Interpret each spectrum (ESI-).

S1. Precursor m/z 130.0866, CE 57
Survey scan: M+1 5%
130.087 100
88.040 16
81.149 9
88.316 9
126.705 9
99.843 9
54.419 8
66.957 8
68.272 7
Composition C6H12NO2-; not identified further. This scan alone may not settle the call. tR 101 s.

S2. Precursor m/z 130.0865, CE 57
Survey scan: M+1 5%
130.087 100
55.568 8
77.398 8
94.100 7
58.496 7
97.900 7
Best ion formula, uncertain: C6H12NO2-. This scan alone may not settle the call. tR 106 s.

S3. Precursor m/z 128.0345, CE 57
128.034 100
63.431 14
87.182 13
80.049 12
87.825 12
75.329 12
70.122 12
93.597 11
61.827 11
Best ion formula, uncertain: C5H6NO3-. This scan alone may not settle the call. tR 107 s.

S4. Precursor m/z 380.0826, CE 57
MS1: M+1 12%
112.985 100 C2F3O2-
68.995 90 CF3-
131.892 17
338.168 13
57.013 11 C3H2F-
[M+CF3COO]- of C10H13N5O4, probably Adenosine, Nc1ncnc2c1ncn2C1OC(CO)C(O)C1O. Another ion of the same compound would help confirm this. (p = 0.73). tR 108 s.

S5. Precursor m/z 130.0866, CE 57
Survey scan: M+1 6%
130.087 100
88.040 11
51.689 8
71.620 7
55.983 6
Best ion formula, uncertain: C6H12NO2-. This scan alone may not settle the call. tR 111 s.

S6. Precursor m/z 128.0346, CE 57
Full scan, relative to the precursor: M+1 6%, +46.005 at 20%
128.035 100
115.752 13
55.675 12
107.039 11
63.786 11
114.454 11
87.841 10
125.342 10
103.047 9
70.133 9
Composition C5H6NO3-; not identified further. This scan alone may not settle the call. tR 111 s.

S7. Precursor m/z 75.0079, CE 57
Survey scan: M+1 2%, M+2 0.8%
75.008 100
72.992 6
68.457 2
Composition C2H3O3-; not identified further. This scan alone may not settle the call. tR 113 s.

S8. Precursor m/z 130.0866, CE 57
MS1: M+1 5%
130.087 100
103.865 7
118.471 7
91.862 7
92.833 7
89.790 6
Best ion formula, uncertain: C6H12NO2-. This scan alone may not settle the call. tR 116 s.

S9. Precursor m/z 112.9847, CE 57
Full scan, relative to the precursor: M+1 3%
68.995 100 CF3- (loss of CO2)
112.985 4 C2F3O2- (precursor)
[M-H]- of C2HF3O2, probably Trifluoroacetic acid, O=C(O)C(F)(F)F. Class: Carboxylic acids and derivatives. This scan alone may not settle the call. (p = 0.77). tR 116 s.
Possible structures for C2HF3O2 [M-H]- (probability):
  0.77 Trifluoroacetic acid, O=C(O)C(F)(F)F
  0.23 not listed

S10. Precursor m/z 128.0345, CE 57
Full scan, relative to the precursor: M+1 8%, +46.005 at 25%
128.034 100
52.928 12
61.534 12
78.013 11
Best ion formula, uncertain: C5H6NO3-. This scan alone may not settle the call. tR 116 s.

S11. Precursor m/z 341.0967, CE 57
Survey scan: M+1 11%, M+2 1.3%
68.995 100 CF3-
112.985 98 C2F3O2-
299.979 5
125.845 5
166.943 4
192.022 4
183.111 4
120.055 4
333.137 4
85.925 4
[M+CF3COO]- of C10H16N2O4; a weak lead is Pyroglutamylvaline, CC(C)C(NC(=O)C1CCC(=O)N1)C(=O)O or something close to it. Class: Carboxylic acids and derivatives. Another ion of the same compound would help confirm this. (p = 0.57). tR 117 s.

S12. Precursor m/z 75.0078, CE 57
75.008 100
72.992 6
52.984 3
Composition C2H3O3-; not identified further. This scan alone may not settle the call. tR 117 s.

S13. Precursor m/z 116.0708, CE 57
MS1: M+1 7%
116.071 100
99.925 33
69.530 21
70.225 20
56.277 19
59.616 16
Composition C5H10NO2-; not identified further. This scan alone may not settle the call. tR 119 s.

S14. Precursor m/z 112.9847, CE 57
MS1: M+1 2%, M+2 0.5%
68.995 100 CF3- (loss of CO2)
112.985 3 C2F3O2- (precursor)
[M-H]- of C2HF3O2, probably Trifluoroacetic acid, O=C(O)C(F)(F)F. Class: Carboxylic acids and derivatives. This scan alone may not settle the call. (p = 0.77). tR 120 s.
Possible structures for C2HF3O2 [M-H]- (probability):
  0.77 Trifluoroacetic acid, O=C(O)C(F)(F)F
  0.23 not listed

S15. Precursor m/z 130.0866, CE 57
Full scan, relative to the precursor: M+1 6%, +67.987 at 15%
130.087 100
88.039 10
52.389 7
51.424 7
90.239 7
Composition C6H12NO2-; not identified further. This scan alone may not settle the call. tR 120 s.

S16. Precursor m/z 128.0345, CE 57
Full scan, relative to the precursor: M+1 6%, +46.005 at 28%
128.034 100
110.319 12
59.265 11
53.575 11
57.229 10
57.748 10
Best ion formula, uncertain: C5H6NO3-. This scan alone may not settle the call. tR 121 s.

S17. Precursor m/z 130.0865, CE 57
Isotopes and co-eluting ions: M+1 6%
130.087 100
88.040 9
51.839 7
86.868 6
Best ion formula, uncertain: C6H12NO2-. This scan alone may not settle the call. tR 124 s.

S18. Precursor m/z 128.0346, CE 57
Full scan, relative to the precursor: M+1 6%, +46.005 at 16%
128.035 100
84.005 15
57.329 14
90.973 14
Best ion formula, uncertain: C5H6NO3-. Another ion of the same compound would help confirm this. tR 125 s.

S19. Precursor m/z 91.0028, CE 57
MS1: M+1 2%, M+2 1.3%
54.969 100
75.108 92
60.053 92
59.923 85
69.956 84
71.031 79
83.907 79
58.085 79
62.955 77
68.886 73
Reads as inorganic or metal-containing ion. This scan alone may not settle the call. (p = 0.78). tR 126 s.

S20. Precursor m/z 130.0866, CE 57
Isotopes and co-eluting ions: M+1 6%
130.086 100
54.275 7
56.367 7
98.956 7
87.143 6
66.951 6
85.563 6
Best ion formula, uncertain: C6H12NO2-. This scan alone may not settle the call. tR 129 s.

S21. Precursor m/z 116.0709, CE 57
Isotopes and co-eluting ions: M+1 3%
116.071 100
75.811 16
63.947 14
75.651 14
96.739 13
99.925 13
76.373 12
Composition C5H10NO2-; not identified further. This scan alone may not settle the call. tR 130 s.

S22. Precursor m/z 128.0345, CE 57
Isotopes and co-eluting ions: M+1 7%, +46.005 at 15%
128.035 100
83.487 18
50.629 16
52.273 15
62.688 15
Best ion formula, uncertain: C5H6NO3-. This scan alone may not settle the call. tR 130 s.

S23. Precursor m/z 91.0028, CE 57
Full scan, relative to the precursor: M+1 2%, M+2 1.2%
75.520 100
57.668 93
Reads as inorganic or metal-containing ion. This scan alone may not settle the call. (p = 0.77). tR 130 s.

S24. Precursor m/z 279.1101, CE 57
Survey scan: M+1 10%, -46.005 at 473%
233.105 100 C11H13N4O2- (loss of CH2O2)
67.029 30 C3H3N2-
210.810 27
102.977 24
Composition C12H15N4O4-; not identified further. This scan alone may not settle the call. (p = 0.94). tR 131 s.

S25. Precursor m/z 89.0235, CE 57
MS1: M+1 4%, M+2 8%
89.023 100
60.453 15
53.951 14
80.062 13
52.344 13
Composition C3H5O3-; not identified further. This scan alone may not settle the call. tR 131 s.

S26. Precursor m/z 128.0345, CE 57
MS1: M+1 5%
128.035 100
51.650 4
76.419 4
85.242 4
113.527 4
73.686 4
Composition C5H6NO3-; not identified further. This scan alone may not settle the call. tR 134 s.

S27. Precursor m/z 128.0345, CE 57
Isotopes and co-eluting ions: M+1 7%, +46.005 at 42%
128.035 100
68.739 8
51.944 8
Best ion formula, uncertain: C5H6NO3-. This scan alone may not settle the call. tR 144 s.

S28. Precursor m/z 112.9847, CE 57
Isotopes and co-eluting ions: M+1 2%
68.995 100 CF3- (loss of CO2)
112.985 3 C2F3O2- (precursor)
[M-H]- of C2HF3O2, probably Trifluoroacetic acid, O=C(O)C(F)(F)F. Class: Carboxylic acids and derivatives. This scan alone may not settle the call. (p = 0.77). tR 144 s.
Possible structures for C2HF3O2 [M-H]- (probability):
  0.77 Trifluoroacetic acid, O=C(O)C(F)(F)F
  0.23 not listed

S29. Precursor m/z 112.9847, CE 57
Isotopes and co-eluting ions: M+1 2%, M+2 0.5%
68.995 100 CF3- (loss of CO2)
112.985 4 C2F3O2- (precursor)
[M-H]- of C2HF3O2, probably Trifluoroacetic acid, O=C(O)C(F)(F)F. Class: Carboxylic acids and derivatives. (p = 0.82). tR 149 s.
Possible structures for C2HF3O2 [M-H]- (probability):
  0.82 Trifluoroacetic acid, O=C(O)C(F)(F)F
  0.18 not listed

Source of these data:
Acquired on: Thermo Q Exactive HF hybrid Orbitrap
Study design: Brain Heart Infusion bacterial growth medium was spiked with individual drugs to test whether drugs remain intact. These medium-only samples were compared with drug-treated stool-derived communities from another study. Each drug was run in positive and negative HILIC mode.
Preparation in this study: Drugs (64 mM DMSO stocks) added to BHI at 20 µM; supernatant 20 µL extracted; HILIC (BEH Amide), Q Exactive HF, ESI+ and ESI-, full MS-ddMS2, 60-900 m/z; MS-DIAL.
Run type: medium control
Material: bacterial growth medium
Medium: Brain Heart Infusion
Treatment: Zolmitriptan
Dose: 20 µM
Title: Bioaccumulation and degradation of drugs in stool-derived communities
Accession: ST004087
